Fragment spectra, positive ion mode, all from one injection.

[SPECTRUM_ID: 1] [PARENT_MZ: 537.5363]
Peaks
254.2521|4.45; 281.1416|4.67; 281.2942|14.34 (C18H37N2+)
282.2787|57.37 (C18H36NO+); 283.2814|14.47; 284.2846|7.45
299.3056|53.52 (C18H39N2O+); 300.3081|10.79; 489.8007|16.13
537.5385|100.00 (precursor)
Ion formula probably C34H69N2O2+. Class: Fatty Acyls. RT = 5.9 min.
Ranked candidates for C34H68N2O2 [M+H]+: 0.23 N-[2-(hexadecanoylamino)ethyl]hexadecanamide, CCCCCCCCCCCCCCCC(=O)NCCNC(=O)CCCCCCCCCCCCCCC; 0.77 other

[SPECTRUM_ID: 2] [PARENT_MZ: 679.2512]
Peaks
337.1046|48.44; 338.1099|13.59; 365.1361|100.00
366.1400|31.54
Candidate ion formulas, none certain: C40H39O10+ (score 0.14, explains 91%). RT = 5.5 min

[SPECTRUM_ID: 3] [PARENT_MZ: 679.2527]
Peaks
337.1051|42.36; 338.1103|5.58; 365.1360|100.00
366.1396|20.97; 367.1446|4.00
Candidate ion formulas, none certain: C40H39O10+ (score 0.20, explains 96%). RT = 6.5 min

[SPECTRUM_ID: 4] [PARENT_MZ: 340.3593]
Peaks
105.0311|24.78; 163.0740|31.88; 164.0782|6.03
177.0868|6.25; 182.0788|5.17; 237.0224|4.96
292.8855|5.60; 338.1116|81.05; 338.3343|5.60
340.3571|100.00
Ion formula probably C22H46NO+. A better scan would help confirm this. Some main peaks are unassigned, so the spectrum may be mixed. RT = 6.3 min

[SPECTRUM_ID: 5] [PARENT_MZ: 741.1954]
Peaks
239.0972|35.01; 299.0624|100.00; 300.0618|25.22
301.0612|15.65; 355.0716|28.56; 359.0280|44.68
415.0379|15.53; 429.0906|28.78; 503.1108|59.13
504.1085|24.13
Reads as siloxane background ion. RT = 6.4 min

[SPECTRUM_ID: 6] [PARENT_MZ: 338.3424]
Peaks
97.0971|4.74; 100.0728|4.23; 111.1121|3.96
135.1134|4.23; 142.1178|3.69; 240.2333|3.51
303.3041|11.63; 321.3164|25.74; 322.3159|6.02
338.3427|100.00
The ion is C22H44NO+. A better scan would help confirm this. RT = 5.9 min

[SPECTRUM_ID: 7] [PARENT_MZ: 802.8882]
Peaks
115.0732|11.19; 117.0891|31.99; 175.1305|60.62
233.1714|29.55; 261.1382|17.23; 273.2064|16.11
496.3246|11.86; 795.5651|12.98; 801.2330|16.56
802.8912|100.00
Unassigned. RT = 6.9 min

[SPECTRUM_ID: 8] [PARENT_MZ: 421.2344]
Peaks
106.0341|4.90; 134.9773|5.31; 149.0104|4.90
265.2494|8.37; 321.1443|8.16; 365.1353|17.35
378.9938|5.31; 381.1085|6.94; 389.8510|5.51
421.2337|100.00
Ion formula probably C18H39NaO7P+. A better scan would help confirm this. RT = 4.6 min

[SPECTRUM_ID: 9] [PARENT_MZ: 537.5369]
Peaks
173.0789|3.85; 281.2958|24.61 (C18H37N2+); 282.2786|72.85 (C18H36NO+)
283.2836|16.89; 299.3075|47.66 (C18H39N2O+); 300.3091|11.81
426.7984|4.43; 489.8214|7.46; 507.8150|6.23
537.5363|100.00 (precursor)
[M+H]+ of C34H68N2O2; a weak lead is N-[2-(hexadecanoylamino)ethyl]hexadecanamide, CCCCCCCCCCCCCCCC(=O)NCCNC(=O)CCCCCCCCCCCCCCC or something close to it. RT = 6.0 min.
Ranked candidates for C34H68N2O2 [M+H]+: 0.64 N-[2-(hexadecanoylamino)ethyl]hexadecanamide, CCCCCCCCCCCCCCCC(=O)NCCNC(=O)CCCCCCCCCCCCCCC; 0.36 other

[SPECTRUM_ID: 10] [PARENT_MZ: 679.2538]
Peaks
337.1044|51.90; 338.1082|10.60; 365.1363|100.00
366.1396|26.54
Candidate ion formulas, none certain: C28H43N2O17+ (score 0.09, explains 100%). RT = 6.2 min

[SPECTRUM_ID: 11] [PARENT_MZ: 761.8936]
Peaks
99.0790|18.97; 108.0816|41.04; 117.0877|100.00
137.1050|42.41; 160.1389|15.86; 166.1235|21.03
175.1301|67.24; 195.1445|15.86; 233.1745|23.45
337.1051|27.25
Small ions: 166.1235 C10H16NO+, 108.0816 C7H10N+. RT = 5.8 min

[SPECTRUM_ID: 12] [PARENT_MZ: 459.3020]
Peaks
235.0519|15.34; 267.1555|7.90; 291.1140|48.83 (C16H20O3P+)
347.1746|100.00 (C20H28O3P+); 348.1743|12.79; 368.1931|7.21
393.7851|8.14; 403.2375|27.20 (C24H36O3P+); 404.2251|7.90
459.3085|10.00
Ion C28H44O3P+, likely [M+H]+ of C28H43O3P; structure open. A better scan would help confirm this. RT = 6.0 min.
Ranked candidates for C28H43O3P [M+H]+: 0.48 bis(2,4-ditert-butylphenyl) hydrogen phosphite, CC(C)(C)c1ccc(OP(O)Oc2ccc(C(C)(C)C)cc2C(C)(C)C)c(C(C)(C)C)c1; 0.03 bis(2,6-ditert-butylphenyl) hydrogen phosphite, CC(C)(C)c1cccc(C(C)(C)C)c1OP(O)Oc1c(C(C)(C)C)cccc1C(C)(C)C; 0.49 other

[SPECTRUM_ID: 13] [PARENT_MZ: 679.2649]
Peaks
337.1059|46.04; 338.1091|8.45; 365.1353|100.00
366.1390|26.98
Candidate ion formulas, none certain: C33H43O15+ (score 0.08, explains 89%). RT = 6.6 min

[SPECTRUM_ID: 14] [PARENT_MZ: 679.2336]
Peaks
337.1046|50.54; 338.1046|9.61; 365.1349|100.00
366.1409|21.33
Candidate ion formulas, none certain: C43H35O8+ (score 0.12, explains 96%). RT = 7.0 min

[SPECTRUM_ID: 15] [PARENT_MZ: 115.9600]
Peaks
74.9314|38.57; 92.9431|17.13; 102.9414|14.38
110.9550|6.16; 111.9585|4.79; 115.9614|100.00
Reads as inorganic or metal-containing ion. RT = 7.0 min

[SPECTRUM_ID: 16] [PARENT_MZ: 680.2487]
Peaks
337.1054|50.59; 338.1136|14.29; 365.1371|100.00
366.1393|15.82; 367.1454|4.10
Candidate ion formulas, none certain: C39H38NO10+ (score 0.21, explains 73%). RT = 4.9 min

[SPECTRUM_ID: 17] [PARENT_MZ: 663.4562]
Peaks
327.0785|6.79; 337.1054|8.98; 439.2092|14.67
495.2690|23.11; 551.3263|41.94 (C34H48O4P+); 552.3314|15.00
553.3423|7.23 (C34H50O4P+); 607.3892|64.94 (C38H56O4P+); 608.3960|19.71
663.4517|100.00 (precursor)
[M+H]+ of C42H63O4P; best candidate, uncertain: Tris(2,4-di-tert-butylphenyl)phosphate, CC(C)(C)c1ccc(OP(=O)(Oc2ccc(C(C)(C)C)cc2C(C)(C)C)Oc2ccc(C(C)(C)C)cc2C(C)(C)C)c(C(C)(C)C)c1. RT = 6.3 min.
Ranked candidates for C42H63O4P [M+H]+: 0.53 Tris(2,4-di-tert-butylphenyl)phosphate, CC(C)(C)c1ccc(OP(=O)(Oc2ccc(C(C)(C)C)cc2C(C)(C)C)Oc2ccc(C(C)(C)C)cc2C(C)(C)C)c(C(C)(C)C)c1; 0.04 tris(2,6-ditert-butylphenyl) phosphate, CC(C)(C)c1cccc(C(C)(C)C)c1OP(=O)(Oc1c(C(C)(C)C)cccc1C(C)(C)C)Oc1c(C(C)(C)C)cccc1C(C)(C)C; 0.43 other

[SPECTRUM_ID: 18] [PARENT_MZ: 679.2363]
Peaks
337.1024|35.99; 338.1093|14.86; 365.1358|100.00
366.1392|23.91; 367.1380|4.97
Candidate ion formulas, none certain: C34H40NaO13+ (score 0.15, explains 86%). RT = 5.6 min

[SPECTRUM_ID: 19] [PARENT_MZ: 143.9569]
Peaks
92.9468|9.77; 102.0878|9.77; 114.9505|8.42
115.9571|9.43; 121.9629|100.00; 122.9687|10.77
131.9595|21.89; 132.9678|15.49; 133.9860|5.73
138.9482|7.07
Reads as inorganic or metal-containing ion. A better scan would help confirm this. RT = 7.0 min

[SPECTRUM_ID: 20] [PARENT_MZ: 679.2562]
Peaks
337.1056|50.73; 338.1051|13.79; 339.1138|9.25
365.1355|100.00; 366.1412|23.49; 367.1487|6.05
Ion formula probably C38H40NaO10+. This ion alone may not settle the call. RT = 4.5 min

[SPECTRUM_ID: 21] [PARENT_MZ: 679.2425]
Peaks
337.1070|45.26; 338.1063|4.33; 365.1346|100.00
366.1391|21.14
Candidate ion formulas, none certain: C29H43O18+ (score 0.38, explains 96%). RT = 5.4 min

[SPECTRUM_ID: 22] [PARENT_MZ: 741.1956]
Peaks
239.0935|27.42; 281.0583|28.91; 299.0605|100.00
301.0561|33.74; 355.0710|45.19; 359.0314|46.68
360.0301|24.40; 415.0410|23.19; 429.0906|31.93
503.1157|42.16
Reads as siloxane background ion. A better scan would help confirm this. RT = 6.4 min

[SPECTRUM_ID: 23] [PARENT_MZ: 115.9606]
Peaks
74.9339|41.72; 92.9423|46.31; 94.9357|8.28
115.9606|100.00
Reads as inorganic or metal-containing ion. A better scan would help confirm this. RT = 6.7 min

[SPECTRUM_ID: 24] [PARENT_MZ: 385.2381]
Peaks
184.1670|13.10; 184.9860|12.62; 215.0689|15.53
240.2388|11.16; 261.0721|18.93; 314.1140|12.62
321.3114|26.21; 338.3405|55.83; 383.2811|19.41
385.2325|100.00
The ion is C22H34NaO4+. This ion alone may not settle the call. RT = 5.6 min

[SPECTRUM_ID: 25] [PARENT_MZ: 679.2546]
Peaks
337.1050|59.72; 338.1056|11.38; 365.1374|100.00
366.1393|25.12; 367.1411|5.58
Ion formula probably C38H40NaO10+. This ion alone may not settle the call. RT = 4.5 min

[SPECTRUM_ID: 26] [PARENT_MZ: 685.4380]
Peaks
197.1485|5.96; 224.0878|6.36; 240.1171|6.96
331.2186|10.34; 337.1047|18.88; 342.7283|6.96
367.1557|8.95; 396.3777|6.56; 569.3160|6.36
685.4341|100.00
The ion is C42H63NaO4P+. This ion alone may not settle the call. RT = 6.3 min

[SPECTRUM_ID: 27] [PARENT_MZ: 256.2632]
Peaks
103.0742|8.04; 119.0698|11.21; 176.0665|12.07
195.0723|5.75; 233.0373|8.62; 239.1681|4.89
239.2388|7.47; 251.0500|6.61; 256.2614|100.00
Ion formula probably C16H34NO+. RT = 5.1 min

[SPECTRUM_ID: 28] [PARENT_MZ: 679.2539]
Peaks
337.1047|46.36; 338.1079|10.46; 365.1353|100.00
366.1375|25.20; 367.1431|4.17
Candidate ion formulas, none certain: C40H39O10+ (score 0.17, explains 100%). RT = 5.6 min

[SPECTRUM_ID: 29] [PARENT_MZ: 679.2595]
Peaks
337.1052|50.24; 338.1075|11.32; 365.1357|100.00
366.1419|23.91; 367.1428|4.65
Candidate ion formulas, none certain: C33H43O15+ (score 0.50, explains 93%). RT = 5.7 min

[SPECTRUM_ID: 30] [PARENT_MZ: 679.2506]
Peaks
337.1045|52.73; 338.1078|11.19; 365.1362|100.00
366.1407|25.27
Candidate ion formulas, none certain: C40H39O10+ (score 0.16, explains 91%). RT = 6.5 min

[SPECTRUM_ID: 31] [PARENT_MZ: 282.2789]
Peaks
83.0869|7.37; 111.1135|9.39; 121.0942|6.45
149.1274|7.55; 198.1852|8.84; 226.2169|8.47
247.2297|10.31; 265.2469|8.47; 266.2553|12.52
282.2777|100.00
Ion formula probably C18H36NO+. RT = 5.2 min

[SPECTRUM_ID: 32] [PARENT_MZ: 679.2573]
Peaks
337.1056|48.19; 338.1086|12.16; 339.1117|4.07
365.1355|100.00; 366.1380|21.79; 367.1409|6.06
Candidate ion formulas, none certain: C33H43O15+ (score 0.46, explains 91%); C31H44NaO15+ (score 0.13, explains 91%). RT = 5.6 min

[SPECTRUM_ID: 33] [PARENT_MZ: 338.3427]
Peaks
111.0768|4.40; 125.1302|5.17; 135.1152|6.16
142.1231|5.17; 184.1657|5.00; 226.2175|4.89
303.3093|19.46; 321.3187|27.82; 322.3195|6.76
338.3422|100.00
Ion formula probably C22H44NO+. RT = 5.9 min

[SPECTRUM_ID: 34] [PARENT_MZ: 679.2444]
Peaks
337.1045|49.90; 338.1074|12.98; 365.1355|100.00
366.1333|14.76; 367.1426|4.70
No annotation. RT = 5.0 min

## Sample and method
Organism: Homo sapiens
Instrument: maXis
This injection: run type: standard
Title: DrugMetabolism
Repository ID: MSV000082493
